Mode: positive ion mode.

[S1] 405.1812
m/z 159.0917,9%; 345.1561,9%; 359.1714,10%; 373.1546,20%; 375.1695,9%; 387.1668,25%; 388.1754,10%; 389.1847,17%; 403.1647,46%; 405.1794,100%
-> Best ion formula, uncertain: C24H25N2O4+. This scan alone may not settle the call. Observed at 46 s.

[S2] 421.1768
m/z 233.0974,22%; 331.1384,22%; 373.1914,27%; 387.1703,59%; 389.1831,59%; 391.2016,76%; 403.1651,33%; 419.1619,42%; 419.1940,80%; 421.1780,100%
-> Best ion formula, uncertain: C24H25N2O5+. This scan alone may not settle the call. Observed at 47 s.

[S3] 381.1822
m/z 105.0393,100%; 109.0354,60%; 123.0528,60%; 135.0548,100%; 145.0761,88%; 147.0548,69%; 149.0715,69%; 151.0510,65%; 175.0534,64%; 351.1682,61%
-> Best ion formula, uncertain: C22H25N2O4+. This scan alone may not settle the call. Observed at 47 s.

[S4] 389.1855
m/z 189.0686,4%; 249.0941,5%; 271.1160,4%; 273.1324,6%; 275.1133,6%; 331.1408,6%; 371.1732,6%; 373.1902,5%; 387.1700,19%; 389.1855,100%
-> Best ion formula, uncertain: C24H25N2O3+. Observed at 48 s.

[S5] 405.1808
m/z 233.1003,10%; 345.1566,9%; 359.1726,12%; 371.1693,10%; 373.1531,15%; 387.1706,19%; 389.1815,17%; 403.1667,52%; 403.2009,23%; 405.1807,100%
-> Best ion formula, uncertain: C24H25N2O4+. This scan alone may not settle the call. Observed at 48 s.

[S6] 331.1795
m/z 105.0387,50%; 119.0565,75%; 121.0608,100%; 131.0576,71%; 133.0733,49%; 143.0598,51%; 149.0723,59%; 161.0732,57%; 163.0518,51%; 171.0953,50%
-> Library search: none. No confident formula. Observed at 49 s.

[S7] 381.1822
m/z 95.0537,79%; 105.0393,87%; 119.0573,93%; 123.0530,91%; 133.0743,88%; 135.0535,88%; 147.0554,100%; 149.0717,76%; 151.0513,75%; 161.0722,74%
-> Best ion formula, uncertain: C22H25N2O4+. This scan alone may not settle the call. Observed at 49 s.

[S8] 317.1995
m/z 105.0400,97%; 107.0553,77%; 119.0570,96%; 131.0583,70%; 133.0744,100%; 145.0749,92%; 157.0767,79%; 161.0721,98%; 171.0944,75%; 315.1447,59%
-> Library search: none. No confident formula. Observed at 50 s.

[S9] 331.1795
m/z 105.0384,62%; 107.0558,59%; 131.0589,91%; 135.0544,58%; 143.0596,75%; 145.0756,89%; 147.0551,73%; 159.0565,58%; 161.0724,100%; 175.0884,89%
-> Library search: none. No confident formula. Observed at 51 s.

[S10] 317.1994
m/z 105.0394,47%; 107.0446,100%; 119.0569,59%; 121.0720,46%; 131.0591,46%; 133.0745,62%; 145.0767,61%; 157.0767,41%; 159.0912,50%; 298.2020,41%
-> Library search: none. No confident formula. Observed at 51 s.

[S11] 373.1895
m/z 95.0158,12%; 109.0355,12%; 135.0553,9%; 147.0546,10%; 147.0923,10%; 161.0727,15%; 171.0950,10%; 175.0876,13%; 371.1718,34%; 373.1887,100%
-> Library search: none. No confident formula. Observed at 52 s.

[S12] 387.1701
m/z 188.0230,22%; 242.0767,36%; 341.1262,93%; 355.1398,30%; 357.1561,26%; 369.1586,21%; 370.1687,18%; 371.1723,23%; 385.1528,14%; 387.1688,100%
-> Reads as metal adduct ion. Observed at 53 s.

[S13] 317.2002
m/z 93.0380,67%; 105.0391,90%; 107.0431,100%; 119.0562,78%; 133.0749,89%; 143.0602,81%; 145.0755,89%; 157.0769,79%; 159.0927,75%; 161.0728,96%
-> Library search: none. No confident formula. Observed at 54 s.

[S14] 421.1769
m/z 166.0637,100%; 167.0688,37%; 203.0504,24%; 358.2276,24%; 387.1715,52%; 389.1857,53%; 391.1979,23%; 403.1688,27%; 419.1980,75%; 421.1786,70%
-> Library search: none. No confident formula. Observed at 54 s.

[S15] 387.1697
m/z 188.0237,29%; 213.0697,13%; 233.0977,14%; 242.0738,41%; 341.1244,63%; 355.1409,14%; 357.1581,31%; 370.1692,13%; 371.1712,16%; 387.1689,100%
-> Reads as metal adduct ion. Observed at 54 s.

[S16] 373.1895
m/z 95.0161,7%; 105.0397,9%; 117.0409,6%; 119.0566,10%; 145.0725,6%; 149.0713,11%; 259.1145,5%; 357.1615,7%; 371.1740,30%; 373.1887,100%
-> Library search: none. No confident formula. Observed at 55 s.

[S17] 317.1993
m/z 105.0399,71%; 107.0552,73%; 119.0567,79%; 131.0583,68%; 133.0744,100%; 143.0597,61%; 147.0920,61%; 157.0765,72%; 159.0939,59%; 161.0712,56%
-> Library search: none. No confident formula. Observed at 55 s.

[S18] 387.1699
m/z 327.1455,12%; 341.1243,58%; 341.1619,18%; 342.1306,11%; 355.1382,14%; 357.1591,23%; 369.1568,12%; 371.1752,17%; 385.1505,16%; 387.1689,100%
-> Reads as metal adduct ion. Observed at 58 s.

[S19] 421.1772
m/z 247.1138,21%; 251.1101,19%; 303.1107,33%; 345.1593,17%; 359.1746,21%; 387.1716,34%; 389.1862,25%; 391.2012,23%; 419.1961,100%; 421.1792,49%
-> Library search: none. No confident formula. Observed at 59 s.

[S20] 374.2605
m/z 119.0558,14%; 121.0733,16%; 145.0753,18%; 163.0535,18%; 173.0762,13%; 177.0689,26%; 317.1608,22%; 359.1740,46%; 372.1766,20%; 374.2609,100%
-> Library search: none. No confident formula. Observed at 61 s.

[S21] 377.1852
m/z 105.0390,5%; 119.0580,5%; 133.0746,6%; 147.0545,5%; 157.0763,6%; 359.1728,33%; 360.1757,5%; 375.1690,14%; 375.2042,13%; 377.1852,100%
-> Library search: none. No confident formula. Neutral losses: H2O to 359.1728. Observed at 64 s.

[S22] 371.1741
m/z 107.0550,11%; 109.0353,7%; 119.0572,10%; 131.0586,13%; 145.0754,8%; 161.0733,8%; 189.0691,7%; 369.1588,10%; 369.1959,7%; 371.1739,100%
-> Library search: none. No confident formula. Observed at 66 s.

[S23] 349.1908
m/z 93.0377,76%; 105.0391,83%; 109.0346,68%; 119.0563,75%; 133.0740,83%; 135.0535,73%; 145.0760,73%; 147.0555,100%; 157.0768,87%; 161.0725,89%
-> Best ion formula, uncertain: C22H25N2O2+. This ion alone may not settle the call. Some main peaks are unassigned, so the spectrum may be mixed. Observed at 67 s.

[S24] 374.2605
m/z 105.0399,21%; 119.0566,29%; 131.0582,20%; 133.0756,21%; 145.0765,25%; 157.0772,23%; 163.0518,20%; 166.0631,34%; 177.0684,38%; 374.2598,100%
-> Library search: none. No confident formula. Observed at 71 s.

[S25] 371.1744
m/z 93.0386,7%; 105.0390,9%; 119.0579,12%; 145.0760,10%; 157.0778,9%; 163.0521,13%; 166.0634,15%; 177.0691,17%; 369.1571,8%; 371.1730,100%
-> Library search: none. No confident formula. Observed at 71 s.

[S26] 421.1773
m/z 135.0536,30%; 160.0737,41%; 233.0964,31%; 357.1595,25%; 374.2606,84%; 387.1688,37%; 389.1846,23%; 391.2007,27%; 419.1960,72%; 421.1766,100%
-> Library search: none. No confident formula. Neutral losses: CH2O2 + H2O to 357.1595. Observed at 71 s.

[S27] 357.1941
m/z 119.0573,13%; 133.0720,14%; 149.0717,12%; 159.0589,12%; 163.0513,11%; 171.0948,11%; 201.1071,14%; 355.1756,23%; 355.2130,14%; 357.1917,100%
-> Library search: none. No confident formula. Observed at 71 s.

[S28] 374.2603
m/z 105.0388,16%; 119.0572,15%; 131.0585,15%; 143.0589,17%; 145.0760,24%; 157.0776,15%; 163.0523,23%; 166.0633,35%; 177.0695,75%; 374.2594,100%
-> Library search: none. No confident formula. Observed at 72 s.

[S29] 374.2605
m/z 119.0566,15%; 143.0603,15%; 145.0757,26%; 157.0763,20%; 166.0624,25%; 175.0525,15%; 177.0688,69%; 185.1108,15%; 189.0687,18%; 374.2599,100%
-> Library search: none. No confident formula. Observed at 74 s.

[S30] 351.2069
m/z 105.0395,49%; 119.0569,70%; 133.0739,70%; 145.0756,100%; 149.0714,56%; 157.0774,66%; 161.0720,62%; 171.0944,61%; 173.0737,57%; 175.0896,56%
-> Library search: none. No confident formula. Observed at 77 s.

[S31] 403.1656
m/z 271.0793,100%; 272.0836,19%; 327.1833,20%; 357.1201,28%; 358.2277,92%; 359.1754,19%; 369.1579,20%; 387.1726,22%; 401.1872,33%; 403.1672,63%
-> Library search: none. No confident formula. Neutral losses: CO2 to 359.1754. Observed at 78 s.

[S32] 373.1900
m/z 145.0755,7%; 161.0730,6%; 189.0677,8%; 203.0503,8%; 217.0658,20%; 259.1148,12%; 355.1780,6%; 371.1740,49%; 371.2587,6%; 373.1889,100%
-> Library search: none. No confident formula. Neutral losses: H2O to 355.1780. Observed at 78 s.

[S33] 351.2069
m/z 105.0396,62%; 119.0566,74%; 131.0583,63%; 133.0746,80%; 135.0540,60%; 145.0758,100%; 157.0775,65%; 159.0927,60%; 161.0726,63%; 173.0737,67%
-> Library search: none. No confident formula. Observed at 79 s.

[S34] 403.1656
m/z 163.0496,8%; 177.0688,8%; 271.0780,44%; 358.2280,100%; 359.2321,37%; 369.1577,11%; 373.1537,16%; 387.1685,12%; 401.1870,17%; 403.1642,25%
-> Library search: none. No confident formula. Neutral losses: CH2O to 373.1537. Observed at 81 s.

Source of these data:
Species: Sarcophyton glaucum
Mass spectrometer: maXis
Run details: extract: dichloromethane-methanol (1:1); method: C18 reverse phase, ESI positive, maXis; genotype: clade D; material: soft coral tissue, dried; latitude and longitude as deposited: 7.54 N, 134.47 E
Data set: Sarcophyton coral samples from Palau
